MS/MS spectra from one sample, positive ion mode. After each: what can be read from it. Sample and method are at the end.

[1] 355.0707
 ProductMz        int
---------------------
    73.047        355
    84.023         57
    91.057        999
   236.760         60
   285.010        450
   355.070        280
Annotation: Reads as siloxane background ion. Observed at 5.6 min.

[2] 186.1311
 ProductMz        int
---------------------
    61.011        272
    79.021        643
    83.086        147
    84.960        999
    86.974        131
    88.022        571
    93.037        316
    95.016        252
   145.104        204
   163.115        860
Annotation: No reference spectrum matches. No confident formula. Observed at 4.0 min.

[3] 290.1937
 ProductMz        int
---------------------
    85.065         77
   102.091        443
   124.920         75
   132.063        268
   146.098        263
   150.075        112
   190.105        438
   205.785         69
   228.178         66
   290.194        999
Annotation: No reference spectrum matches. No confident formula. Observed at 0.3 min.

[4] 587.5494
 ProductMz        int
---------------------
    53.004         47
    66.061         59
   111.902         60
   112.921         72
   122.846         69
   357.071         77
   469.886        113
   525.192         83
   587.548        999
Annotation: Composition C36H72N2NaO2+; not identified further. Another ion of the same compound would help confirm this. Observed at 9.3 min.

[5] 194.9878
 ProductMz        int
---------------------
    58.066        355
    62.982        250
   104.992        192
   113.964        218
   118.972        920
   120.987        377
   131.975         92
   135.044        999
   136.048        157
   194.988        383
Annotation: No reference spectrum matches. No confident formula. Neutral losses: C2H2O3 to 120.987. Observed at 0.3 min.

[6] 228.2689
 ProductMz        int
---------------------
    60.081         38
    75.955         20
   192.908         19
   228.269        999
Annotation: Composition C15H34N+; not identified further. Observed at 5.5 min.

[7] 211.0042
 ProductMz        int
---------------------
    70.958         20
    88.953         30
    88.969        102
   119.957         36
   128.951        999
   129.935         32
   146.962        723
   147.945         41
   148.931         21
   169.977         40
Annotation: Reads as inorganic or metal-containing ion. Observed at 7.4 min.

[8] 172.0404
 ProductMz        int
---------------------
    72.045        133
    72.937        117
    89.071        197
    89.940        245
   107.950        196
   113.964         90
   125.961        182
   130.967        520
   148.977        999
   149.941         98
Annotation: Composition C5H11NNaO2S+; not identified further. Another ion of the same compound would help confirm this. Much of the strong signal is not assigned to this ion. Observed at 0.4 min.

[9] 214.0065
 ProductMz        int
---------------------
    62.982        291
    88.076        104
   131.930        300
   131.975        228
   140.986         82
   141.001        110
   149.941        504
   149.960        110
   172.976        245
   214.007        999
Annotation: Reads as inorganic or metal-containing ion. Observed at 0.3 min.

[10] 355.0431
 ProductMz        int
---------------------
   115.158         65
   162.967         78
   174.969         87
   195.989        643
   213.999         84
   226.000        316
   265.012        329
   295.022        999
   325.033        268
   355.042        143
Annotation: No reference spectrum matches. No confident formula. Neutral losses: CH2O to 325.033, C2H4O2 to 295.022, C5H7NO3 to 226.000. Observed at 0.3 min.

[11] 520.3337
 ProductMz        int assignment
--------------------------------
    55.935         45
    89.060        999 C4H9O2+ from *CCOCCO
   133.086        583 C6H13O3+ from *CCOCCOCCO
   177.112        203 C8H17O4+ from *CCOCCOCCOCCO
   207.205         59
Annotation: [M+NH4]+ of C22H46O12, probably undecaethylene glycol, OCCOCCOCCOCCOCCOCCOCCOCCOCCOCCOCCO. Observed at 2.9 min.
Possible structures for C22H46O12 [M+NH4]+ (probability): undecaethylene glycol, OCCOCCOCCOCCOCCOCCOCCOCCOCCOCCOCCO, p=89%; something else, p=11%

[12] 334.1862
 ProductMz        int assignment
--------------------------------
    62.061         89  C2H8NO+
    81.070         80    C6H9+
    84.081         41  C5H10N+
   102.091        999 C5H12NO+
   123.117        273   C9H15+
   128.107         40 C7H14NO+
   184.170         43 C11H22NO+
   194.066         57 C6H12NO6+
   234.097        205 C9H16NO6+
   334.186        761 C15H28NO7+ precursor
Annotation: Best ion formula, uncertain: C15H28NO7+. This spectrum alone may not be enough to confirm it. Observed at 0.3 min.

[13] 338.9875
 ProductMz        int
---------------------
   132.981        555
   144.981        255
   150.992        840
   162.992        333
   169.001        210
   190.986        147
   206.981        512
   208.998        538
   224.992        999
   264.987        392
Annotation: Reads as metal adduct ion. Observed at 0.3 min.

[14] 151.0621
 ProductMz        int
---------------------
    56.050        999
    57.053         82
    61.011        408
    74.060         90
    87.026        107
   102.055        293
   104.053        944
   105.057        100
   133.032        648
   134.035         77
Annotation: [M+H]+ of C5H11NO2S, probably Methionine, CSCCC(N)C(=O)O. The selected precursor is its M+1 isotope peak. Observed at 0.3 min.

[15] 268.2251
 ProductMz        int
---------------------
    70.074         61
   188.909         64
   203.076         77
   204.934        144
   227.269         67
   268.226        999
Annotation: Composition C14H31NNaO2+; not identified further. Another ion of the same compound would help confirm this. Observed at 4.3 min.

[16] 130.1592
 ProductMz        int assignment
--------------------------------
    56.050         52
    70.942         46
    71.930         41
    84.045        228
    88.112        640 C5H14N+ loss of C3H6
    88.953         41
    97.008         65
   107.951         45
   125.961         55
   130.159        999 C8H20N+ precursor
Annotation: Best ion formula, uncertain: C8H20N+. Observed at 0.4 min.

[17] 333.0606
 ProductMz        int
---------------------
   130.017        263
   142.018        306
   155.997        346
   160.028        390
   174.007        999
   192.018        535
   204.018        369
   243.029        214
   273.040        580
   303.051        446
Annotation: Likely calcium adduct ion: CaC10H17N2O8+. Observed at 0.3 min.

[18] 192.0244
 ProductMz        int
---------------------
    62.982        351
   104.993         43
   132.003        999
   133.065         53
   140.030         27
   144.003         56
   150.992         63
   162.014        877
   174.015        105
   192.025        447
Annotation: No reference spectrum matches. No confident formula. Neutral losses: H2O to 174.015, CH2O to 162.014, C2H4O2 to 132.003, C5H7NO3 to 62.982. Observed at 0.3 min.

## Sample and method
Acquired on: Q Exactive
Sample metadata: run type: standard; method: C18 reversed-phase UHPLC, Q Exactive, LC-MS/MS; material: Sigma chemical standard mixture
Study: ONR - Primary - Standards
Accession: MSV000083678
